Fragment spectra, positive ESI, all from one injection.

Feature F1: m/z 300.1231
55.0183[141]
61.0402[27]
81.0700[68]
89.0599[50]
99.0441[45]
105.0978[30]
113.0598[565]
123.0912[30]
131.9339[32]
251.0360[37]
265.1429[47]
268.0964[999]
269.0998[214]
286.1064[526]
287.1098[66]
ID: Likely formula C17H17NO4 ([M+H]+, ion C17H18NO4+). (p = 0.84). Retention time: 3.5 min.
Assigned peaks: 286.1064 = C16H16NO4+ (CH2 lost); 268.0964 = C16H14NO3+ (CH4O lost); 113.0598 = C6H9O2+; 99.0441 = C5H7O2+; 81.0700 = C6H9+; 55.0183 = C3H3O+

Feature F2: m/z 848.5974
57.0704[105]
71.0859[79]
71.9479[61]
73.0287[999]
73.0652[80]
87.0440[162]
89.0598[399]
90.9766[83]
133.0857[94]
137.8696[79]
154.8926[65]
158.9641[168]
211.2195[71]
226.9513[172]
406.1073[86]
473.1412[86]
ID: Fragments with one fitting formula: 89.0598 C4H9O2+, 87.0440 C4H7O2+, 73.0287 C3H5O2+, 71.0859 C5H11+, 57.0704 C4H9+. Possible markers: 89.0598 (polyethylene glycol unit). Retention time: 4.8 min.

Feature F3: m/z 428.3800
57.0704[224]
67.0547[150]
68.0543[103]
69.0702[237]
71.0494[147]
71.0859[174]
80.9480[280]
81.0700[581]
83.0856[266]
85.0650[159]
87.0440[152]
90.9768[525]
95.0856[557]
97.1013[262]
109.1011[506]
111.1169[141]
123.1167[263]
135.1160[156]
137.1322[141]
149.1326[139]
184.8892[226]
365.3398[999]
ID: Fragments with one fitting formula: 149.1326 C11H17+, 137.1322 C10H17+, 123.1167 C9H15+, 111.1169 C8H15+, 109.1011 C8H13+, 97.1013 C7H13+, 95.0856 C7H11+, 87.0440 C4H7O2+, 83.0856 C6H11+, 81.0700 C6H9+, 71.0859 C5H11+, 69.0702 C5H9+, 67.0547 C5H7+, 57.0704 C4H9+. Retention time: 5.2 min.

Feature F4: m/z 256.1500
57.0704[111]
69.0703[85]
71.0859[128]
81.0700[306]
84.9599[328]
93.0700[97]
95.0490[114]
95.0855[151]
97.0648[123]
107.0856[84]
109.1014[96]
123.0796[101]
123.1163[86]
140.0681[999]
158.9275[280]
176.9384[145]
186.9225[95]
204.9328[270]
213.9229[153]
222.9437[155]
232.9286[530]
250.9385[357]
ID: Fragments with one fitting formula: 109.1014 C8H13+, 71.0859 C5H11+, 69.0703 C5H9+, 57.0704 C4H9+. Retention time: 8.2 min.

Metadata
Sample origin: Homo sapiens
Acquired on: Q Exactive
Sample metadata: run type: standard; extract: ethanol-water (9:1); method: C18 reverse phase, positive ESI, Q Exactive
